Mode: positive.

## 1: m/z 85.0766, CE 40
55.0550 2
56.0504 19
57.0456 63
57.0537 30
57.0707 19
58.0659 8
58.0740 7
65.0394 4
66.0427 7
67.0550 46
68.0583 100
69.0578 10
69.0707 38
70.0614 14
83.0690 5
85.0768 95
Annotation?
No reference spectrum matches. Formula: undetermined. Precursor loses C2H4 to 57.0456. Fragments with one fitting formula: 58.0659 C3H8N+, 57.0707 C4H9+, 57.0456 C2H5N2+, 56.0504 C3H6N+. The spectrum may be mixed. Observed at 586 s.

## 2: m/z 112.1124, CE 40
58.0659 100 C3H8N+ (C4H6 lost)
59.0692 1
70.0294 3
70.0657 1
84.0813 4
88.0047 1
89.0025 25
90.0013 1
96.0084 2
97.0100 3
98.0077 26
99.1365 1
107.0129 2
112.1126 34 C7H14N+ (precursor)
Which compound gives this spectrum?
Best ion formula, uncertain: C7H14N+. The spectrum may be mixed. Observed at 588 s.
Possible structures (probability): 1,1-dimethyl-3,6-dihydro-2H-pyridin-1-ium, C[N+]1(C)CC=CCC1 as [M]+, p=17%; 1-ethyl-3,6-dihydro-2H-pyridine, CCN1CC=CCC1 as [M+H]+, p=10%; other, p=73%

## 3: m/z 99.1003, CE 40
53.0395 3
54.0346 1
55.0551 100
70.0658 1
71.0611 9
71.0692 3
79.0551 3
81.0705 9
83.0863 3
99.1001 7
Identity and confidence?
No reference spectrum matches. Formula: undetermined. The spectrum may be mixed. Observed at 605 s.

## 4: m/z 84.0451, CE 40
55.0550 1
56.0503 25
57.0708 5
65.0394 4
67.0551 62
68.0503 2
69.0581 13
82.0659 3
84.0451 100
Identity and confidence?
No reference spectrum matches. Formula: undetermined. Precursor loses CO to 56.0503. Fragments with one fitting formula: 56.0503 C3H6N+. The spectrum may be mixed. Observed at 606 s.

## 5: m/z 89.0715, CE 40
72.0452 100 C3H6NO+ (NH3 lost)
72.0815 8
73.0291 2
87.0046 1
89.0717 10 C3H9N2O+ (precursor)
What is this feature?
C3H9N2O+; most likely C3H8N2O as [M+H]+. No structure assigned. The spectrum may be mixed. Observed at 600 s.
Possible structures for C3H8N2O [M+H]+ (probability): 1,1-Dimethylurea, CN(C)C(N)=O, p=7%; alaninamide, CC(N)C(N)=O, p=4%; beta-alaninamide, NCCC(N)=O, p=3%; other, p=86%

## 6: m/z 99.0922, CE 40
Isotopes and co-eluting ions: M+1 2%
53.0395 4
54.0347 1
55.0551 100 C4H7+ (CH4N2 lost)
70.0657 2
71.0611 8 C3H7N2+ (C2H4 lost)
71.0690 2
79.0550 3
81.0705 12
83.0864 3
99.0921 12 C5H11N2+ (precursor)
Best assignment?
Best ion formula, uncertain: C5H11N2+. Observed at 586 s.

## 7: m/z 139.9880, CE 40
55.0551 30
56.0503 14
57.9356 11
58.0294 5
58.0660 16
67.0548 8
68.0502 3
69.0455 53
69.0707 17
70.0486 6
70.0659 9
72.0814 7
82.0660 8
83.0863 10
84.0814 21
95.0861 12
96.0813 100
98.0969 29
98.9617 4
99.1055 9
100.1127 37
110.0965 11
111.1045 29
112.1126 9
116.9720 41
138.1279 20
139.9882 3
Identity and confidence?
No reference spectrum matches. Formula: undetermined. The spectrum may be mixed. Observed at 597 s.

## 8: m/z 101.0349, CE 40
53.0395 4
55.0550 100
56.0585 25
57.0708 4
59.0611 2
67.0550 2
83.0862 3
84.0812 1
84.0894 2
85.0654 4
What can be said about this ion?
Best ion formula, uncertain: C3H5N2O2+. The spectrum may be mixed. Observed at 604 s.

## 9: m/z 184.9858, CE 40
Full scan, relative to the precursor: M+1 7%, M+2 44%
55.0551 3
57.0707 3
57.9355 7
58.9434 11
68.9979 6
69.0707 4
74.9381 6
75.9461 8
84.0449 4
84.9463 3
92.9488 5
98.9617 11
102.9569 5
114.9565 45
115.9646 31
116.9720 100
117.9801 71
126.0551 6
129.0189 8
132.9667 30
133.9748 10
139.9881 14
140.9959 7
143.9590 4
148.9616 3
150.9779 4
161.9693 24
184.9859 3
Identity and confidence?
Reads as inorganic or metal-containing ion. Observed at 582 s.

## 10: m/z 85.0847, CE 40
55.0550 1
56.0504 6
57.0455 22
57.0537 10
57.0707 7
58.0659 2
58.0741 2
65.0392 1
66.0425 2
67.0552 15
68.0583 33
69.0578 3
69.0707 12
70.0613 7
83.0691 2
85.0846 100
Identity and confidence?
Best ion formula, uncertain: C5H10N+. What was isolated is the M+1 isotope of that ion. The spectrum may be mixed. Observed at 584 s.

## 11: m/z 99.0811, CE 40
53.0395 4
54.0347 2
55.0551 100 C4H7+ (C2H4O lost)
70.0659 1
71.0611 9
71.0691 3
79.0549 2
81.0704 8 C6H9+ (H2O lost)
83.0863 3
Annotation?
C6H11O+; most likely C6H10O as [M+H]+. No structure assigned. The spectrum may be mixed. Observed at 604 s.
Possible structures for C6H10O [M+H]+ (probability): Mesityl oxide, CC(=O)C=C(C)C, p=41%; 2-Methyl-2-pentenal, CCC=C(C)C=O, p=5%; 4-Methyl-2-pentenal, CC(C)C=CC=O, p=3%; other, p=51%

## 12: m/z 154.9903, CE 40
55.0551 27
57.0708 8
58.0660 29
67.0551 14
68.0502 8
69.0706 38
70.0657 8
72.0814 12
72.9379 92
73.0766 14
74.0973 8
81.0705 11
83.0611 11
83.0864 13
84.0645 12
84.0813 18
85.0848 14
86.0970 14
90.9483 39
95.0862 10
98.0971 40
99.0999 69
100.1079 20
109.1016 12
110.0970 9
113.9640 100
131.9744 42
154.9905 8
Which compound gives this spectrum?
Reads as inorganic or metal-containing ion. This scan alone may not settle the call. The spectrum may be mixed. Observed at 580 s.

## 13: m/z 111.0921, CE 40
53.0394 2
55.0299 28 C2H3N2+ (C4H8 lost)
56.0503 1
57.9355 2
58.0659 100 C3H8N+ (C3H3N lost)
65.0394 4
67.0551 38 C5H7+ (CH4N2 lost)
68.0502 1
69.0704 5 C5H9+ (CH2N2 lost)
70.0657 2
78.9995 1
82.0659 2
84.0813 17 C5H10N+ (HCN lost)
88.0048 70
89.0025 15
93.0575 1
94.0657 21 C6H8N+ (NH3 lost)
95.0498 2
97.0100 53
98.0079 9
99.1361 2
105.0443 1
106.0153 4
111.0920 41 C6H11N2+ (precursor)
Which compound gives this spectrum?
Best ion formula, uncertain: C6H11N2+. The spectrum may be mixed. Observed at 610 s.

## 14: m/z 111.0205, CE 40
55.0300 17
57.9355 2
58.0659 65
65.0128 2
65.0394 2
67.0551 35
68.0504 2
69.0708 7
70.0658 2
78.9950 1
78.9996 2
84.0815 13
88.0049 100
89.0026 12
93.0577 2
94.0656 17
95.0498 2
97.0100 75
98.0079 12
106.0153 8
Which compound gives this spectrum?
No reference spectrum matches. Formula: undetermined. Fragments with one fitting formula: 55.0300 C2H3N2+. Observed at 598 s.

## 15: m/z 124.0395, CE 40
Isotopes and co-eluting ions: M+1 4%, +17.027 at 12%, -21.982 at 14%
55.0299 2
55.0550 1
69.0453 1
70.0657 1
78.0345 1
80.0503 16 C5H6N+ (CO2 lost)
81.0705 2
83.0611 2
96.0451 15 C5H6NO+ (CO lost)
107.0610 1
107.0858 1
112.0399 2
124.0397 100 C6H6NO2+ (precursor)
Best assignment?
[M+H]+ of C6H5NO2; best candidate, uncertain: nicotinic acid, O=C(O)c1cccnc1. Class: Pyridines and derivatives. Observed at 585 s.
Possible structures for C6H5NO2 [M+H]+ (probability): nicotinic acid, O=C(O)c1cccnc1, p=57%; Isonicotinic acid, O=C(O)c1ccncc1, p=7%; 1,4-dihydrofuro[3,4-b]pyrrol-6-one, O=C1OCc2cc[nH]c21, p=3%; other, p=33%

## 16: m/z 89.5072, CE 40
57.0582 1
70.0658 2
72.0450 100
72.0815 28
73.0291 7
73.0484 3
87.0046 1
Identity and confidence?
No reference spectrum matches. Formula: undetermined. The spectrum may be mixed. Observed at 601 s.

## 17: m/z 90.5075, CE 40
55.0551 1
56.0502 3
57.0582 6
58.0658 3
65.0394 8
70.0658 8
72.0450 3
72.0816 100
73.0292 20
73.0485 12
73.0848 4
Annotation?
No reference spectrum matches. Formula: undetermined. The spectrum may be mixed. Observed at 611 s.

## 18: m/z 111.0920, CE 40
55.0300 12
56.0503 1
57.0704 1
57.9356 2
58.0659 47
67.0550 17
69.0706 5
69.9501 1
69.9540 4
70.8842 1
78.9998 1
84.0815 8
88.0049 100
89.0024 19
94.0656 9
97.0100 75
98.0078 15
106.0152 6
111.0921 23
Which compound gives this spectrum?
Best ion formula, uncertain: C6H11N2+. Some main peaks are unassigned, so the spectrum may be mixed. The spectrum may be mixed. Observed at 582 s.

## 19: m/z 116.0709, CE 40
56.0503 2
57.0706 3
57.9355 2
58.0658 4 C3H8N+ (C2H2O2 lost)
59.0036 1
60.0453 15 C2H6NO+ (C3H4O lost)
60.0813 1
68.0503 1
70.0659 100 C4H8N+ (CH2O2 lost)
71.0691 2
71.0861 8
72.0451 25 C3H6NO+ (C2H4O lost)
72.0815 2
73.0291 36 C3H5O2+ (C2H5N lost)
74.0971 6
74.9382 23
81.0705 5
88.0763 9 C4H10NO+ (CO lost)
92.9488 12
98.0965 5
99.0809 5
103.9978 1
110.9589 3
116.0710 55 C5H10NO2+ (precursor)
What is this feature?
C5H10NO2+; most likely C5H9NO2 as [M+H]+. No structure assigned. Class: Carboxylic acids and derivatives. The spectrum may be mixed. Observed at 601 s.
Possible structures for C5H9NO2 [M+H]+ (probability): Proline, O=C(O)C1CCCN1, p=11%; other, p=89%

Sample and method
Organism: Mus musculus
Acquired on: ABI Sciex 5600 TripleTOF
Preparation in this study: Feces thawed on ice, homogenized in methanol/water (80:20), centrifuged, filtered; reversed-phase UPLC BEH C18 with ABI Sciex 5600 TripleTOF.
Material: Feces
Treatment: ovariectomy plus saline injection
This injection: chromatography: Reversed phase; ACQUITY UPLC BEH C18 (100 x 2.1mm,1.7um); sample source: feces
Project: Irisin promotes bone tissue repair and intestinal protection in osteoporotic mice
